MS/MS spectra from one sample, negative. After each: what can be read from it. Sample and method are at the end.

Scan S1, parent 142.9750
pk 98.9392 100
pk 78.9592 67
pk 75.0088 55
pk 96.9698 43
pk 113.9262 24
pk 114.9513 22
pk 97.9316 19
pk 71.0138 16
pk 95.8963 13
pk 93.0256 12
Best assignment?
Tentative composition CH4O6P-. This spectrum alone may not be enough to confirm it. Some main peaks are unassigned, so the spectrum may be mixed. It comes off at 304 s. Collision energy 60.

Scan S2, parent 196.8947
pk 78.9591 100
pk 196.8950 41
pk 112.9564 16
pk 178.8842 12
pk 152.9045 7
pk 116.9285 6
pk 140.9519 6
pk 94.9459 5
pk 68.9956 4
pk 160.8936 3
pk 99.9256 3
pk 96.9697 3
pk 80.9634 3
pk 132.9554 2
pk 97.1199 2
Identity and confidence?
Likely inorganic or metal-containing ion. It comes off at 299 s. Collision energy 60.

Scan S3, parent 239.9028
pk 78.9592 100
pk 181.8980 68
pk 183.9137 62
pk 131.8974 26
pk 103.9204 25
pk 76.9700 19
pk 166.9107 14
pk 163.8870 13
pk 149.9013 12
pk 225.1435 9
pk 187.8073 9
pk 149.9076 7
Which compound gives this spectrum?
Likely inorganic or metal-containing ion. It comes off at 311 s. Collision energy 60.

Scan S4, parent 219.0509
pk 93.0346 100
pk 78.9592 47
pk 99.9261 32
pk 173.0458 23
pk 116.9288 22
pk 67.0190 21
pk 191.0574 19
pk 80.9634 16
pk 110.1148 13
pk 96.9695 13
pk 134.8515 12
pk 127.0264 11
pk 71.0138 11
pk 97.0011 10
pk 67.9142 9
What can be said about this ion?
Ion formula C8H11O7-; adduct and structure open. This scan alone may not settle the call. Some main peaks are unassigned, so the spectrum may be mixed. It comes off at 325 s. Collision energy 60.

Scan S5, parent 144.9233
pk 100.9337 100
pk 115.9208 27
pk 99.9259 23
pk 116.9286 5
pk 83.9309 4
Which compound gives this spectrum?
Likely inorganic or metal-containing ion. It comes off at 299 s. Collision energy 60.

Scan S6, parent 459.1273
pk 68.9958 100 (CH2NaO2-)
pk 112.9857 40 (C2H2NaO4-)
Which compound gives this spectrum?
Tentative composition C21H24NaO10-. Another ion of the same compound would help confirm this. It comes off at 330 s. Collision energy 60.

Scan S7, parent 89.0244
pk 89.0245 100 (C3H5O3- precursor)
pk 59.0138 55 (C2H3O2- (CH2O lost))
pk 76.6294 13
pk 71.0138 13 (C3H3O2- (H2O lost))
pk 55.8222 12
pk 81.7360 12
pk 53.1241 9
pk 52.2542 9
What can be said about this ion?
C3H5O3-; most likely C3H6O3 as [M-H]-. No structure assigned. Likely class: Organooxygen compounds. It comes off at 318 s. Collision energy 60.
Possible structures for C3H6O3 [M-H]- (probability): Glyceraldehyde, O=CC(O)CO 18% | 3-hydroxypropionic acid, O=C(O)CCO 16% | Lactic acid, CC(O)C(=O)O 5% | something else 61%

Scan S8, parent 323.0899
pk 78.9591 100 (O3P-)
pk 96.9697 39 (H2O4P-)
pk 186.9394 16
What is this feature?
C12H20O8P-; most likely C12H21O8P as [M-H]-. No structure assigned. It comes off at 310 s. Collision energy 60.

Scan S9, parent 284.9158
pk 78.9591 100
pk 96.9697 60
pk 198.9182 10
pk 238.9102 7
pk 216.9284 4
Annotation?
Likely inorganic or metal-containing ion. It comes off at 320 s. Collision energy 60.

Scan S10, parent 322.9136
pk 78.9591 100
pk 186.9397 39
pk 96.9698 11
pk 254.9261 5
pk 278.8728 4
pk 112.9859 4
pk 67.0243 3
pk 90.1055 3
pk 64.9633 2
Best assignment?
Likely inorganic or metal-containing ion. It comes off at 313 s. Collision energy 60.

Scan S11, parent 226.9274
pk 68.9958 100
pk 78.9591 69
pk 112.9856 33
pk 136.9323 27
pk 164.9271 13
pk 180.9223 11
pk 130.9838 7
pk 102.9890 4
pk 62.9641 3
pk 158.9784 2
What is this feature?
Likely inorganic or metal-containing ion. The spectrum may be mixed. It comes off at 319 s. Collision energy 60.

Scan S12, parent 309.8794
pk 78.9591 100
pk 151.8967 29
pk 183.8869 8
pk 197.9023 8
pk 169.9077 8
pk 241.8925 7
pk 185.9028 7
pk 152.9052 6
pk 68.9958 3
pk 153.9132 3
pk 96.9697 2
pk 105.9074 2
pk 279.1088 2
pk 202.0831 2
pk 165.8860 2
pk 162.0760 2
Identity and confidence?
Likely inorganic or metal-containing ion. It comes off at 323 s. Collision energy 60.

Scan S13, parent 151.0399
pk 151.0403 100 (C8H7O3- precursor)
pk 123.0451 85 (C7H7O2- (CO lost))
pk 122.0374 57 (C7H6O2-•)
pk 106.9933 12
pk 78.9592 10
pk 93.0344 8 (C6H5O- (C2H2O2 lost))
pk 97.1104 7
pk 118.1431 7
pk 136.8867 7
pk 75.0315 6
pk 90.9595 6
pk 71.9730 6
pk 63.0033 6
pk 66.9016 5
Identity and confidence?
Tentative composition C8H7O3-. Another ion of the same compound would help confirm this. It comes off at 317 s. Collision energy 60.

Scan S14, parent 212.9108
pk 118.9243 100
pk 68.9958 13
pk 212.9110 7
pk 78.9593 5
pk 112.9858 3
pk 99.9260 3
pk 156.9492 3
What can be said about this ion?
Likely inorganic or metal-containing ion. It comes off at 312 s. Collision energy 60.

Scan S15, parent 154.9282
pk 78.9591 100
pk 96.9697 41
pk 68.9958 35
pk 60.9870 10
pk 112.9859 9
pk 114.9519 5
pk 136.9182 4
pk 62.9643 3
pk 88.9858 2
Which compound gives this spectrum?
Likely inorganic or metal-containing ion. The spectrum may be mixed. It comes off at 323 s. Collision energy 60.

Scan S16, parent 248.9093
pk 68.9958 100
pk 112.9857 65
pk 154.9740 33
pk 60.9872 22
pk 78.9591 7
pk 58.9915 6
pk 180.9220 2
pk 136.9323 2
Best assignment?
Likely inorganic or metal-containing ion. The spectrum may be mixed. It comes off at 321 s. Collision energy 60.

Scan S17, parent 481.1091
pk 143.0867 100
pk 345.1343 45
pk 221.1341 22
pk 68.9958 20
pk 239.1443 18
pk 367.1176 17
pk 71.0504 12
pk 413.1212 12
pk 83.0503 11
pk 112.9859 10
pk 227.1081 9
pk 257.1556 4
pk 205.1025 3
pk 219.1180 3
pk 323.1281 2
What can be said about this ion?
Formula: undetermined. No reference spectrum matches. It comes off at 330 s. Collision energy 60.

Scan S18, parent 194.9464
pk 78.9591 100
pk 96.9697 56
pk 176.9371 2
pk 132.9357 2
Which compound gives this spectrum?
Likely inorganic or metal-containing ion. It comes off at 299 s. Collision energy 60.

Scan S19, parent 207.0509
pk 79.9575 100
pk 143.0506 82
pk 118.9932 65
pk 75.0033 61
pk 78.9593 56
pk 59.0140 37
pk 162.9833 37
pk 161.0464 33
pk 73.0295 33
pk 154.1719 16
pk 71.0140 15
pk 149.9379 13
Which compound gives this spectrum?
Ion formula C7H11O7-; adduct and structure open. Some main peaks are unassigned, so the spectrum may be mixed. It comes off at 319 s. Collision energy 60.

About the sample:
Instrument: Thermo Q Exactive Orbitrap
Run details: run type: standard; method: negative mode; material: salicylic acid, abscisic acid, jasmonic acid, hydroxytyrosol mix; chromatography: Reversed phase; ACQUITY UPLC BEH C18 (100 x 2.1mm,1.7um)
Data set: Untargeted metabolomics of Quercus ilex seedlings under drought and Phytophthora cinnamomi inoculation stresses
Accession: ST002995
